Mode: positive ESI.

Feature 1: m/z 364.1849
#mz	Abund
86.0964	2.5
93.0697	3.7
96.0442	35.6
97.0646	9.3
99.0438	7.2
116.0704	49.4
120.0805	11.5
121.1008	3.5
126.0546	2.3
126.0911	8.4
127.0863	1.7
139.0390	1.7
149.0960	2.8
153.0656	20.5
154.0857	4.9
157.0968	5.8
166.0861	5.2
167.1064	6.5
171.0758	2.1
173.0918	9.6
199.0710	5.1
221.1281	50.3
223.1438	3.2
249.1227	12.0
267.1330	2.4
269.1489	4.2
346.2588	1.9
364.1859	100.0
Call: Fragments with one fitting formula: 173.0918 C7H13N2O3+, 166.0861 C9H12NO2+, 157.0968 C7H13N2O2+, 154.0857 C8H12NO2+, 153.0656 C7H9N2O2+, 149.0960 C10H13O+, 126.0911 C7H12NO+, 121.1008 C9H13+, 120.0805 C8H10N+, 116.0704 C5H10NO2+, 99.0438 C5H7O2+, 97.0646 C6H9O+, 96.0442 C5H6NO+, 93.0697 C7H9+, 86.0964 C5H12N+. Ranked ion formulas (unconfirmed): C18H26N3O5+ (100% of fragment height). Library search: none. Observed at 1.9 min.

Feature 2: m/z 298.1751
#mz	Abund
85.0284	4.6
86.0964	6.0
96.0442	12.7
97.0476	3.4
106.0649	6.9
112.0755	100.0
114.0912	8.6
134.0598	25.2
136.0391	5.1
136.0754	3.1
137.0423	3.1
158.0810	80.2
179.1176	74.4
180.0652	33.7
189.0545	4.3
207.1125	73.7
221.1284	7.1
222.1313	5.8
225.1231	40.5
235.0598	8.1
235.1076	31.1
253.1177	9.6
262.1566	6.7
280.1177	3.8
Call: Tentative composition C14H24N3O4+. Another ion of the same compound would help confirm this. (p = 0.68). Observed at 1.7 min.
Fragment ions: 85.0284: C4H5O2+ | 86.0964: C5H12N+ | 96.0442: C5H6NO+ | 106.0649: C7H8N+ | 112.0755: C6H10NO+ | 114.0912: C6H12NO+ | 134.0598: C8H8NO+ | 136.0391: C7H6NO2+ | 158.0810: C7H12NO3+ | 179.1176: C10H15N2O+ | 180.0652: C9H10NO3+ | 207.1125: C11H15N2O2+ | 221.1284: C12H17N2O2+ | 225.1231: C11H17N2O3+ | 235.1076: C12H15N2O3+ | 253.1177: C12H17N2O4+

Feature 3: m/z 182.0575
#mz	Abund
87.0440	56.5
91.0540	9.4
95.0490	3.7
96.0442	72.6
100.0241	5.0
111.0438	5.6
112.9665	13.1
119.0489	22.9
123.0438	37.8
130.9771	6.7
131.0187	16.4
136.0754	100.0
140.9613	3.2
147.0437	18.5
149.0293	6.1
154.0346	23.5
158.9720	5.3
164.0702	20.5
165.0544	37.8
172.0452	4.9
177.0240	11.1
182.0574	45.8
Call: Tentative composition C7H13KNO2+. Another ion of the same compound would help confirm this. (p = 0.73). Observed at 0.4 min.
Fragment ions: 87.0440: C4H7O2+ | 91.0540: C7H7+ | 96.0442: C5H6NO+ | 111.0438: C6H7O2+ | 182.0574: C7H13KNO2+ precursor

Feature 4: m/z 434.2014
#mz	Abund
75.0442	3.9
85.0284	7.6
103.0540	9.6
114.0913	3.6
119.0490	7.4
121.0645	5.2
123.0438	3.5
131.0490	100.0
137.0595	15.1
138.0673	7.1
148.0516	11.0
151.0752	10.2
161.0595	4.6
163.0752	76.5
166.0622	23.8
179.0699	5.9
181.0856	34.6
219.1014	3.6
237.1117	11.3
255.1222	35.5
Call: [M+NH4]+ of C19H28O10; a weak lead is COc1cc(C=CCO)ccc1OC(CO)COC1OC(CO)C(O)C(O)C1O or something close to it. (p = 0.52). Observed at 1.7 min.
Possible structures for C19H28O10 [M+NH4]+ (probability): COc1cc(C=CCO)ccc1OC(CO)COC1OC(CO)C(O)C(O)C1O (0.28) | COc1cc(C=CCOC(CO)COC2OC(CO)C(O)C(O)C2O)ccc1O (0.13) | something else (0.59)
Fragment ions: 85.0284: C4H5O2+ | 103.0540: C8H7+ | 119.0490: C8H7O+ | 121.0645: C8H9O+ | 131.0490: C9H7O+ | 137.0595: C8H9O2+ | 148.0516: C9H8O2+• | 151.0752: C9H11O2+ | 161.0595: C10H9O2+ | 163.0752: C10H11O2+ | 166.0622: C9H10O3+• | 179.0699: C10H11O3+ | 181.0856: C10H13O3+ | 237.1117: C13H17O4+ | 255.1222: C13H19O5+

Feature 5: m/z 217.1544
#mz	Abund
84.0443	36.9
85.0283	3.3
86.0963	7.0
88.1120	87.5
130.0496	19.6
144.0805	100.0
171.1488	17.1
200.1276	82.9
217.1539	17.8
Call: Ion C10H21N2O3+, likely [M+H]+ of C10H20N2O3; structure open. Likely class: Carboxylic acids and derivatives. (p = 0.98). Observed at 1.5 min.
Possible structures for C10H20N2O3 [M+H]+ (probability): 2-amino-5-oxo-5-(pentylamino)pentanoic acid, CCCCCNC(=O)CCC(N)C(=O)O (0.18) | 2-amino-5-(2-methylbutylamino)-5-oxopentanoic acid, CCC(C)CNC(=O)CCC(N)C(=O)O (in silico) (0.07) | CC(C)CCNC(=O)CCC(N)C(=O)O (in silico) (0.05) | something else (0.70)
Fragment ions: 84.0443: C4H6NO+ | 86.0963: C5H12N+ | 88.1120: C5H14N+ | 130.0496: C5H8NO3+ | 171.1488: C9H19N2O+ | 200.1276: C10H18NO3+ | 217.1539: C10H21N2O3+ precursor

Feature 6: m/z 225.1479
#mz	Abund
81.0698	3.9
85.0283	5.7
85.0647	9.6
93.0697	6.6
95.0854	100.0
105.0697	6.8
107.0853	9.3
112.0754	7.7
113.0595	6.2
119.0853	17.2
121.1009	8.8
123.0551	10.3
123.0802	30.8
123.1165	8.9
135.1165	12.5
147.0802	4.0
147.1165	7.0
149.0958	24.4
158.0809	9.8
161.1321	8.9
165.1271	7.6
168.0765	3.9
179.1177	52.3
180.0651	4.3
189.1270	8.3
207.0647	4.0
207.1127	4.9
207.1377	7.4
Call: Ion C13H21O3+, likely [M+H]+ of C13H20O3; structure open. (p = 0.86). Observed at 1.9 min.
Fragment ions: 85.0283: C4H5O2+ | 85.0647: C5H9O+ | 93.0697: C7H9+ | 95.0854: C7H11+ | 105.0697: C8H9+ | 107.0853: C8H11+ | 113.0595: C6H9O2+ | 119.0853: C9H11+ | 121.1009: C9H13+ | 123.0802: C8H11O+ | 123.1165: C9H15+ | 135.1165: C10H15+ | 147.1165: C11H15+ | 149.0958: C10H13O+ | 161.1321: C12H17+ | 165.1271: C11H17O+ | 189.1270: C13H17O+ | 207.1377: C13H19O2+

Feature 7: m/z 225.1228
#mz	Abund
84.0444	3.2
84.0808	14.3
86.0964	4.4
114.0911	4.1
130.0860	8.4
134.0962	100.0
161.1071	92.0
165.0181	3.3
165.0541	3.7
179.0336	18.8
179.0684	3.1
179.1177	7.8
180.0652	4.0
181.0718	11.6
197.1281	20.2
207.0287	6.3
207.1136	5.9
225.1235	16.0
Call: Tentatively 2-amino-6-(2-formylpyrrol-1-yl)hexanoic acid, NC(CCCCn1cccc1C=O)C(=O)O (C11H16N2O3, [M+H]+). Likely class: Carboxylic acids and derivatives. (p = 0.50). Observed at 1.2 min.
Possible structures for C11H16N2O3 [M+H]+ (probability): 2-amino-6-(2-formylpyrrol-1-yl)hexanoic acid, NC(CCCCn1cccc1C=O)C(=O)O (0.50) | something else (0.50)
Fragment ions: 84.0808: C5H10N+ | 86.0964: C5H12N+ | 114.0911: C6H12NO+ | 130.0860: C6H12NO2+ | 134.0962: C9H12N+ | 161.1071: C10H13N2+ | 179.1177: C10H15N2O+ | 197.1281: C10H17N2O2+ | 225.1235: C11H17N2O3+ precursor

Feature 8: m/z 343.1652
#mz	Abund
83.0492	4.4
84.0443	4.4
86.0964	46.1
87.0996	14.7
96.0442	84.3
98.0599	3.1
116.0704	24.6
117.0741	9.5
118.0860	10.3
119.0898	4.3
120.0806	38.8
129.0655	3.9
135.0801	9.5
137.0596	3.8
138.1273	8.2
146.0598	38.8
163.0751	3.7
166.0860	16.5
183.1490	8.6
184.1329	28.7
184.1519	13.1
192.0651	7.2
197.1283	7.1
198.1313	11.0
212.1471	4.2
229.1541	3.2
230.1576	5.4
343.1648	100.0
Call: Tentative composition C19H23N2O4+. A better scan would help confirm this. (p = 0.67). Observed at 2.2 min.
Fragment ions: 83.0492: C5H7O+ | 84.0443: C4H6NO+ | 86.0964: C5H12N+ | 96.0442: C5H6NO+ | 116.0704: C5H10NO2+ | 118.0860: C5H12NO2+ | 120.0806: C8H10N+ | 129.0655: C5H9N2O2+ | 135.0801: C9H11O+ | 137.0596: C8H9O2+ | 138.1273: C9H16N+ | 146.0598: C9H8NO+ | 163.0751: C10H11O2+ | 166.0860: C9H12NO2+ | 184.1329: C10H18NO2+ | 192.0651: C10H10NO3+ | 197.1283: C10H17N2O2+ | 343.1648: C19H23N2O4+ precursor

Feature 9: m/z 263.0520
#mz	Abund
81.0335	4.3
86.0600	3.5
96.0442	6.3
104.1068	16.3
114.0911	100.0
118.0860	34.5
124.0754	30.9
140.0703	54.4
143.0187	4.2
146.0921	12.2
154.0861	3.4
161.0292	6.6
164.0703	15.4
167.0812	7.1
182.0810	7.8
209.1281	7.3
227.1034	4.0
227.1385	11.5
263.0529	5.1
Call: Fragments with one fitting formula: 146.0921 C5H12N3O2+, 118.0860 C5H12NO2+, 114.0911 C6H12NO+, 96.0442 C5H6NO+. Ranked ion formulas (unconfirmed): C9H15N2O3S2+ (81% of fragment height). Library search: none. Observed at 0.4 min.

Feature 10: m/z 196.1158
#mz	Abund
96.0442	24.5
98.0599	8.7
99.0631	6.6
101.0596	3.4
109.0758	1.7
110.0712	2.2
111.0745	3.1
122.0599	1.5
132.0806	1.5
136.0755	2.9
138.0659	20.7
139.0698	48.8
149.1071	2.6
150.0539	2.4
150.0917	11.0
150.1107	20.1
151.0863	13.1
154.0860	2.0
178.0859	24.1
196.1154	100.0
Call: Tentative composition C10H15N2O2+. What was isolated is the M+1 isotope of that ion. Observed at 0.7 min.

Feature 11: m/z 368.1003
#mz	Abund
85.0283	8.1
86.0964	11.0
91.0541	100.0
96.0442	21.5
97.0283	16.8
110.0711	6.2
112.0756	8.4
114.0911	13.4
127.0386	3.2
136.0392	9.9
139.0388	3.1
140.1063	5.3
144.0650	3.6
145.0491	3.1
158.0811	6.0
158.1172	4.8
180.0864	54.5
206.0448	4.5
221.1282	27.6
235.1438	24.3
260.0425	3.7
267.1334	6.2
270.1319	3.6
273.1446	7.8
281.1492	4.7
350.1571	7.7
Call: Tentative composition C13H22NO9S+. (p = 0.62). Observed at 1.3 min.
Fragment ions: 85.0283: C4H5O2+ | 91.0541: C7H7+ | 97.0283: C5H5O2+ | 158.0811: C7H12NO3+ | 158.1172: C8H16NO2+ | 180.0864: C6H14NO5+ | 206.0448: C10H8NO4+

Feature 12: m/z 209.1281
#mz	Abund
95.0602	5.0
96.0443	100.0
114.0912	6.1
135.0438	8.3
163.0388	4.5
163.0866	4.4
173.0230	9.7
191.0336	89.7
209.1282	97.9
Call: Tentative composition C11H17N2O2+. (p = 0.80). Observed at 1.2 min.
Fragment ions: 95.0602: C5H7N2+ | 96.0443: C5H6NO+ | 114.0912: C6H12NO+ | 135.0438: C8H7O2+ | 163.0866: C9H11N2O+ | 209.1282: C11H17N2O2+ precursor

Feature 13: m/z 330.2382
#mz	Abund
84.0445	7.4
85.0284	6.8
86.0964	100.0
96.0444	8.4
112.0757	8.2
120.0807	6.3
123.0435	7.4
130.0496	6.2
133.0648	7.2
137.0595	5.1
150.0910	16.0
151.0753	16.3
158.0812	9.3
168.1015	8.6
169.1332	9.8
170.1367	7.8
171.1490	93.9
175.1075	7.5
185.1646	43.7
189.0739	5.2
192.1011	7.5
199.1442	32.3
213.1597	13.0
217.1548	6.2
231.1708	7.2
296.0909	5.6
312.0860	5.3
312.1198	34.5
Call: Ion C16H32N3O4+, likely [M+H]+ of C16H31N3O4; structure open. (p = 0.77). Observed at 2.0 min.
Possible structures for C16H31N3O4 [M+H]+ (probability): Val-Val-Ile, CCC(C)C(NC(=O)C(NC(=O)C(N)C(C)C)C(C)C)C(=O)O (0.08) | Leu-Val-Val, CC(C)CC(N)C(=O)NC(C(=O)NC(C(=O)O)C(C)C)C(C)C (0.07) | something else (0.85)
Fragment ions: 84.0445: C4H6NO+ | 85.0284: C4H5O2+ | 86.0964: C5H12N+ | 96.0444: C5H6NO+ | 112.0757: C6H10NO+ | 120.0807: C8H10N+ | 123.0435: C7H7O2+ | 130.0496: C5H8NO3+ | 133.0648: C9H9O+ | 137.0595: C8H9O2+ | 150.0910: C9H12NO+ | 151.0753: C9H11O2+ | 158.0812: C7H12NO3+ | 168.1015: C9H14NO2+ | 169.1332: C9H17N2O+ | 171.1490: C9H19N2O+ | 175.1075: C7H15N2O3+ | 185.1646: C10H21N2O+ | 199.1442: C10H19N2O2+ | 213.1597: C11H21N2O2+ | 217.1548: C10H21N2O3+ | 231.1708: C11H23N2O3+

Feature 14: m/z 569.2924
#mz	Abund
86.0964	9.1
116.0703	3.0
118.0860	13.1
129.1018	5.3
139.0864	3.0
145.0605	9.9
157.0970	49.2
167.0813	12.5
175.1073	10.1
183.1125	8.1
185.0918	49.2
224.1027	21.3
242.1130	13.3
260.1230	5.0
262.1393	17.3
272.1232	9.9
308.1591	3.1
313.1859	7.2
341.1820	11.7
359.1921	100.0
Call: Fragments with one fitting formula: 167.0813 C8H11N2O2+, 157.0970 C7H13N2O2+, 145.0605 C5H9N2O3+, 129.1018 C6H13N2O+, 118.0860 C5H12NO2+, 86.0964 C5H12N+. Formula: undetermined. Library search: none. Observed at 2.1 min.

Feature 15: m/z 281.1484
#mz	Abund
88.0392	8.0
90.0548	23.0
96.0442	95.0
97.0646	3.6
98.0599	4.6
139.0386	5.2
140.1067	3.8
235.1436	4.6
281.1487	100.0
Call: Tentative composition C14H21N2O4+. (p = 0.60). Observed at 1.3 min.
Fragment ions: 88.0392: C3H6NO2+ | 90.0548: C3H8NO2+ | 96.0442: C5H6NO+ | 98.0599: C5H8NO+ | 139.0386: C7H7O3+ | 140.1067: C8H14NO+ | 235.1436: C13H19N2O2+ | 281.1487: C14H21N2O4+ precursor

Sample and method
Acquired on: Q Exactive
Run type: standard
Extract: methanol-water (1:1)
Material: tea stain extract
Method: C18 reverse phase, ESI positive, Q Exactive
Title: phase2 1000 teeth
Tags: Teeth, Stains
